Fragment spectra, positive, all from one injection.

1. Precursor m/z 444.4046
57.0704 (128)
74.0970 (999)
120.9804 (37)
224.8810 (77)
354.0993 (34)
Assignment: The ion is C26H54NO4+. A better scan would help confirm this. Confidence 0.92. Retention time: 402 s.
Peak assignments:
  57.0704: C4H9+
  74.0970: C4H12N+
Candidates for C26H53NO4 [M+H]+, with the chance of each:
  (1-hydroxy-3-octadecoxypropan-2-yl) N-butylcarbamate, CCCCCCCCCCCCCCCCCCOCC(CO)OC(=O)NCCCC 0.19
  none of these 0.81

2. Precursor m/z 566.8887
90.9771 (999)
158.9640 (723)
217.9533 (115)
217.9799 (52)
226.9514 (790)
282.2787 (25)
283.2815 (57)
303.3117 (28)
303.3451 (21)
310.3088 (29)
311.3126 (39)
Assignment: Likely inorganic or metal-containing ion. Confidence 0.80. Retention time: 403 s.

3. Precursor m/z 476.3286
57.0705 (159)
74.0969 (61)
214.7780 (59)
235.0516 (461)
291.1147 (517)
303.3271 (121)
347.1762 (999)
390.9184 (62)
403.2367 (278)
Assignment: Tentative composition C28H47NO3P+. Class: Benzene and substituted derivatives. Confidence 0.72. Retention time: 404 s.
Peak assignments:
  57.0705: C4H9+
  235.0516: C12H12O3P+
  291.1147: C16H20O3P+
  347.1762: C20H28O3P+
Candidates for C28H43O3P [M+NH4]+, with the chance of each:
  bis(2,4-ditert-butylphenyl) hydrogen phosphite, CC(C)(C)c1ccc(OP(O)Oc2ccc(C(C)(C)C)cc2C(C)(C)C)c(C(C)(C)C)c1 0.44
  none of these 0.56

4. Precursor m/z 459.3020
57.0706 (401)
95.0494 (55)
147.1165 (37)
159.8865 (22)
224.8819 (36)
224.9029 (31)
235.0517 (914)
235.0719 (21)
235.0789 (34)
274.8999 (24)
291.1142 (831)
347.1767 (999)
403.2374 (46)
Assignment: Ion C28H44O3P+, likely [M+H]+ of C28H43O3P; structure open. Class: Benzene and substituted derivatives. Confidence 0.88. Retention time: 404 s.
Peak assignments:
  57.0706: C4H9+
  235.0517: C12H12O3P+
  291.1142: C16H20O3P+
  347.1767: C20H28O3P+
Candidates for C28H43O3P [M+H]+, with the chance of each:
  bis(2,4-ditert-butylphenyl) hydrogen phosphite, CC(C)(C)c1ccc(OP(O)Oc2ccc(C(C)(C)C)cc2C(C)(C)C)c(C(C)(C)C)c1 0.49
  bis(3,5-ditert-butylphenyl) hydrogen phosphite, CC(C)(C)c1cc(OP(O)Oc2cc(C(C)(C)C)cc(C(C)(C)C)c2)cc(C(C)(C)C)c1 0.03
  bis(3,4-ditert-butylphenyl) hydrogen phosphite, CC(C)(C)c1ccc(OP(O)Oc2ccc(C(C)(C)C)c(C(C)(C)C)c2)cc1C(C)(C)C 0.03
  none of these 0.45

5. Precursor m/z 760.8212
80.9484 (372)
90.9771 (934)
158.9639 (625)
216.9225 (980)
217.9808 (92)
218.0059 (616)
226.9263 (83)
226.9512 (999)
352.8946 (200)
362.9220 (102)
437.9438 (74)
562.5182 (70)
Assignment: Likely salt cluster ion: C10H10O20ClNa12+. Confidence 0.74. Retention time: 405 s.

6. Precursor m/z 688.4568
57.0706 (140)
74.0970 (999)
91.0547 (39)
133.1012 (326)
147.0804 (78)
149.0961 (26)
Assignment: Formula candidates: C43H62NO6+, score 0.60. Assuming C43H62NO6+: peaks explained: 147.0804 C10H11O+, 133.1012 C10H13+, 74.0970 C4H12N+, 57.0706 C4H9+. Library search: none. Retention time: 407 s.

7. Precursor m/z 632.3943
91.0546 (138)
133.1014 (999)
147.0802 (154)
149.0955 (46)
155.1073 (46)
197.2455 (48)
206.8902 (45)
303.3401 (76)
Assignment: Formula candidates: C39H54NO6+, score 0.61. Assuming C39H54NO6+: fragment formulas: 155.1073 C9H15O2+, 149.0955 C10H13O+, 147.0802 C10H11O+, 133.1014 C10H13+, 91.0546 C7H7+. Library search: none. Retention time: 408 s.

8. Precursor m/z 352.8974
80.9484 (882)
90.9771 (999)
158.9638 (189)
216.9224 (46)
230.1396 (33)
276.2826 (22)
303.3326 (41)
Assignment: Likely inorganic or metal-containing ion. Confidence 0.80. Retention time: 412 s.

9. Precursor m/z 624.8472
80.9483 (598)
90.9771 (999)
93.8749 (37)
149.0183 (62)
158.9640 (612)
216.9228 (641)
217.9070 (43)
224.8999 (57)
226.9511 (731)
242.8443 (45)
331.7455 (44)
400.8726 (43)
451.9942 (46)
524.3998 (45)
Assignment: Likely inorganic or metal-containing ion. Confidence 0.80. Retention time: 413 s.

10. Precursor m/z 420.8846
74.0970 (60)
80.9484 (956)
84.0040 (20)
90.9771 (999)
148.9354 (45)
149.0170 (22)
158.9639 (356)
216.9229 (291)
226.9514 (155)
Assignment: Likely inorganic or metal-containing ion. Confidence 0.80. Retention time: 415 s.

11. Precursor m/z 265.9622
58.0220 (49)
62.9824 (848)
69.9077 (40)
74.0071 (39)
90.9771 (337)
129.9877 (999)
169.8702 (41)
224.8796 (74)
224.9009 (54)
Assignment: Likely inorganic or metal-containing ion. Confidence 0.80. Retention time: 415 s.

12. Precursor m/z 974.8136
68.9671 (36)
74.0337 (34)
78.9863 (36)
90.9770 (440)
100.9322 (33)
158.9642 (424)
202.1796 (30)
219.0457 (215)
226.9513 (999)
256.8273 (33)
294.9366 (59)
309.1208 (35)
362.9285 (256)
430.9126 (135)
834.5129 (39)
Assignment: Likely salt cluster ion: C14H10O24F6Na13+. Confidence 0.88. Retention time: 417 s.

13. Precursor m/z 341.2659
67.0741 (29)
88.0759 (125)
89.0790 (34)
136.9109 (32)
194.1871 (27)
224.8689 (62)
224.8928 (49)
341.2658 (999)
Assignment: The ion is C18H38NaO4+. Another ion of the same compound would help confirm this. Retention time: 421 s.

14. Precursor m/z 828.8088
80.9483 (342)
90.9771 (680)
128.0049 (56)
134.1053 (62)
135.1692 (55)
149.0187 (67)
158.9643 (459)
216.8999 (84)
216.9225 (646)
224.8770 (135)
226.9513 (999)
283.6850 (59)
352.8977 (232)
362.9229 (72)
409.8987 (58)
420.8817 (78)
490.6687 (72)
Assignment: Likely salt cluster ion: C11H11O22ClNa13+. Confidence 0.81. Retention time: 422 s.

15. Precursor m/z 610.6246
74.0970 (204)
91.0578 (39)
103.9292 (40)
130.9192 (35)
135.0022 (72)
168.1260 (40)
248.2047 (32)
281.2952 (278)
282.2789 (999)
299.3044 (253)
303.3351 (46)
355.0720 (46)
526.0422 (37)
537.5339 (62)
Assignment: Formula candidates: C38H80N3O2+, score 0.33. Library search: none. Retention time: 425 s.

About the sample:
Organism: Escherichia coli
Acquired on: Q Exactive HF
Preparation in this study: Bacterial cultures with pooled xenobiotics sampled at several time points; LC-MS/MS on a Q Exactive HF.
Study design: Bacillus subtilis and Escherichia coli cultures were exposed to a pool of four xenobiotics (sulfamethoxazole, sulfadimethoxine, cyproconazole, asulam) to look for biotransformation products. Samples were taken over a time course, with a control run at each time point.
Sample metadata: treatment: control (no xenobiotics); method: Q Exactive HF; time: time point 4
Project: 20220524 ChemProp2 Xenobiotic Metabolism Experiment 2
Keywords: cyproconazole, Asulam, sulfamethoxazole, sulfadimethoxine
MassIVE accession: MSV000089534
